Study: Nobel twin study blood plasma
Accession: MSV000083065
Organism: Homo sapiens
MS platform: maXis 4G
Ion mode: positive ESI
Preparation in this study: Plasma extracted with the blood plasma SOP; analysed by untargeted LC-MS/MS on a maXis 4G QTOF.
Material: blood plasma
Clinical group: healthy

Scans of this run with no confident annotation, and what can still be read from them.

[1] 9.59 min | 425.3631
81.0702 40
100.0766 42
119.0854 51 C9H11+
120.0802 61
125.0965 49 C8H13O+
139.1114 76 C9H15O+
146.0628 44
149.0246 41
151.1095 59
166.0902 209
173.1357 40
184.0745 52
189.1061 53
251.0467 44
363.3288 62
371.3380 80
389.3425 999 C26H45O2+
390.3444 185
391.3238 63
405.3335 46
407.3507 290
408.3674 79
Call: Ion C26H49O4+, likely [M+H]+ of C26H48O4; structure open. Estimated probability 0.74.

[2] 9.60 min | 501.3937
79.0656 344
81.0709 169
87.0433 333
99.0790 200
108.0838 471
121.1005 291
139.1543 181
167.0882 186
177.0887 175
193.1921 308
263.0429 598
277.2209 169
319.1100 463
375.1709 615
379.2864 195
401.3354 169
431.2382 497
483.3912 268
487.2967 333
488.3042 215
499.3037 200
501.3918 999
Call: Ion formula probably C32H53O4+. Some main peaks are unassigned, so the spectrum may be mixed.

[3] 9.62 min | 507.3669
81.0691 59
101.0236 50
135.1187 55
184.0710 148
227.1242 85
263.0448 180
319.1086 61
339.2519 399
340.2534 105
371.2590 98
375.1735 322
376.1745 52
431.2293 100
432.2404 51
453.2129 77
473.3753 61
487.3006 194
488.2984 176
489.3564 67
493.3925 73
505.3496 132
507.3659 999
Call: Neutral losses: H2O to 489.3564. Fragments with one fitting formula: 101.0236 C4H5O3+.

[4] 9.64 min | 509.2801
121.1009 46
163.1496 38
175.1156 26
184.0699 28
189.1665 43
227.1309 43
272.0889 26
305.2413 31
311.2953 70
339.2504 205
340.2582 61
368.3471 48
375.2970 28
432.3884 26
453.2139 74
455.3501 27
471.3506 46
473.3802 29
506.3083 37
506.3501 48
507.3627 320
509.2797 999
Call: Ion formula probably C29H43NaO4P+. Another ion of the same compound would help confirm this.

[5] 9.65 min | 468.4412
85.0651 25 C5H9O+
102.0908 36 C5H12NO+
123.1159 39
291.2331 22
311.2939 175 C20H39O2+
312.2964 71
328.3211 29 C20H42NO2+
368.3525 282 C23H46NO2+
369.3557 106
370.3543 24
391.3636 26
403.3589 82
404.3611 22
411.3228 21
413.3400 25
414.3477 27
415.3600 54
429.3379 21
431.3502 26
433.3699 26
449.3579 32
468.4414 999 C29H58NO3+ (precursor)
Call: Ion formula probably C29H58NO3+. Estimated probability 0.84.

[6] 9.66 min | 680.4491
95.0852 10
104.1127 11
125.0004 66 C2H6O4P+
133.0988 13
140.0688 10
183.8581 11
184.0408 13
184.0734 999 C5H15NO4P+
185.0751 83
186.0752 17
217.1348 16
677.4524 20
678.4621 30
680.4465 307 C34H67NO10P+ (precursor)
Call: Ion C34H67NO10P+, likely [M+H]+ of C34H66NO10P; structure open. Estimated probability 0.84.

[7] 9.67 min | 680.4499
116.0677 17
124.9999 54 C2H6O4P+
147.1164 17
173.1311 17
184.0736 999 C5H15NO4P+
185.0767 35
192.1122 18
243.9738 22
265.2169 17
267.9374 17
319.2222 22
393.2593 20
403.1788 20
407.1571 17
407.2632 18
506.2801 24
509.2464 17
509.2792 29
619.3575 29
677.4689 36
678.4579 32
680.4513 350 C34H67NO10P+ (precursor)
Call: A weak lead: PC 26:1;O2, C34H66NO10P, [M+H]+. This scan alone may not settle the call. Estimated probability 0.69.

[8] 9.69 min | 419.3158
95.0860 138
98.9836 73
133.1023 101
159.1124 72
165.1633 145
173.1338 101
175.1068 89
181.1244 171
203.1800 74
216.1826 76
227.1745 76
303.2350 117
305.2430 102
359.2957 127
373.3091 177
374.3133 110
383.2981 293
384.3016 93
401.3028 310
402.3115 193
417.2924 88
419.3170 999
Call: Ion formula probably C26H43O4+.
